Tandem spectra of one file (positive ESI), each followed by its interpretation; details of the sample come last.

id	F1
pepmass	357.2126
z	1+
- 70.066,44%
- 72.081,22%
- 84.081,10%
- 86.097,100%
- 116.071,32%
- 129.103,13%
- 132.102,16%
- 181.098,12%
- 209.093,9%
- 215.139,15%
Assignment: Best ion formula, uncertain: C16H29N4O5+. A better scan would help confirm this. Confidence 0.55. RT = 1.2 min.
Assigned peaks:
70.066 C4H8N+
72.081 C4H10N+
84.081 C5H10N+
86.097 C5H12N+
116.071 C5H10NO2+
129.103 C6H13N2O+
132.102 C6H14NO2+
181.098 C9H13N2O2+
209.093 C10H13N2O3+
215.139 C10H19N2O3+

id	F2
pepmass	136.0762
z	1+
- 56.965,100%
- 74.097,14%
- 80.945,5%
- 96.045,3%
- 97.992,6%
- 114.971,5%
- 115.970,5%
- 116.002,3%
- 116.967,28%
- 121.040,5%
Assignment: Best ion formula, uncertain: C8H10NO+. A better scan would help confirm this. Much of the strong signal is not assigned to this ion. RT = 0.1 min

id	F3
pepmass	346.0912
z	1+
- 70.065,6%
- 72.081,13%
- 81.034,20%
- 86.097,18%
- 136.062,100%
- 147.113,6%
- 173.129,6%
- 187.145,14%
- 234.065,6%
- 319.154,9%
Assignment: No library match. Candidate ion formulas, none certain: C11H17N5O6P+ (score 0.13, explains 82%). By mass alone: 147.113 C6H15N2O2+, 136.062 C5H6N5+, 86.097 C5H12N+, 81.034 C5H5O+, 72.081 C4H10N+, 70.065 C4H8N+. Often a marker: 136.062 (protonated adenine), 86.097 (leucine or isoleucine immonium); isomers are possible. RT = 0.4 min

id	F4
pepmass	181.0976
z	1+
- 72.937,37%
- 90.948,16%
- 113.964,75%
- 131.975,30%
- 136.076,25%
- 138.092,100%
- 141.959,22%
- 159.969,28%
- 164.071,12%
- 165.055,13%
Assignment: The ion is C9H13N2O2+. Much of the strong signal is not assigned to this ion. RT = 0.9 min

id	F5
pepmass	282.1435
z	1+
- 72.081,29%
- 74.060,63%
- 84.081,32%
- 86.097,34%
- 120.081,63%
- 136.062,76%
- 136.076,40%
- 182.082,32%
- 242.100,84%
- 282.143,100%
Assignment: C11H21N3NaO4+; most likely C11H21N3O4 as [M+Na]+. No structure assigned. Confidence 0.84. RT = 0.6 min.
Assigned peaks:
72.081 C4H10N+
74.060 C3H8NO+
84.081 C5H10N+
86.097 C5H12N+
120.081 C8H10N+
136.076 C8H10NO+
182.082 C9H12NO3+
282.143 precursor

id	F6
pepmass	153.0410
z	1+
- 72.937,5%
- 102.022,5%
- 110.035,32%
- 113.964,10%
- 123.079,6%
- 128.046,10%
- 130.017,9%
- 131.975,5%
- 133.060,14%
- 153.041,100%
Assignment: C5H5N4O2+; most likely C5H4N4O2 as [M+H]+. No structure assigned. RT = 0.4 min

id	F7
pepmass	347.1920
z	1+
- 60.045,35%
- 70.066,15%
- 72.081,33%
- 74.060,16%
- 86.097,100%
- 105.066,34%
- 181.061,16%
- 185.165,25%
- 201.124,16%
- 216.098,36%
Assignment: [M+H]+ of C14H26N4O6; a weak lead is Ser-Gln-Ile, CCC(C)C(NC(=O)C(CCC(N)=O)NC(=O)C(N)CO)C(=O)O or something close to it. Confidence 0.51. RT = 0.7 min.
Assigned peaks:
60.045 C2H6NO+
70.066 C4H8N+
72.081 C4H10N+
74.060 C3H8NO+
86.097 C5H12N+
105.066 C3H9N2O2+
181.061 C8H9N2O3+
185.165 C10H21N2O+
201.124 C9H17N2O3+
216.098 C8H14N3O4+
Candidates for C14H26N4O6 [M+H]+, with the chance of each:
Ser-Gln-Ile, CCC(C)C(NC(=O)C(CCC(N)=O)NC(=O)C(N)CO)C(=O)O: 0.13
Gln-Ser-Ile, CCC(C)C(NC(=O)C(CO)NC(=O)C(N)CCC(N)=O)C(=O)O: 0.05
Ser-Gln-Leu, CC(C)CC(NC(=O)C(CCC(N)=O)NC(=O)C(N)CO)C(=O)O: 0.04
Gln-Ser-Leu, CC(C)CC(NC(=O)C(CO)NC(=O)C(N)CCC(N)=O)C(=O)O: 0.03
none of these: 0.75

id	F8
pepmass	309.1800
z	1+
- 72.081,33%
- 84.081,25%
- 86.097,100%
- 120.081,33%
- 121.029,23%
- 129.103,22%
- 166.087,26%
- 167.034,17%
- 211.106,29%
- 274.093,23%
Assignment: Best ion formula, uncertain: C16H25N2O4+. Confidence 0.79. RT = 1.0 min.
Assigned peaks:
72.081 C4H10N+
84.081 C5H10N+
86.097 C5H12N+
120.081 C8H10N+
121.029 C7H5O2+
129.103 C6H13N2O+
166.087 C9H12NO2+
167.034 C8H7O4+

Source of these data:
Species: Mus musculus
Instrument: Q-Exactive
Sample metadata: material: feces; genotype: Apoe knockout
Title: ApoEKO IHC mousegut
Repository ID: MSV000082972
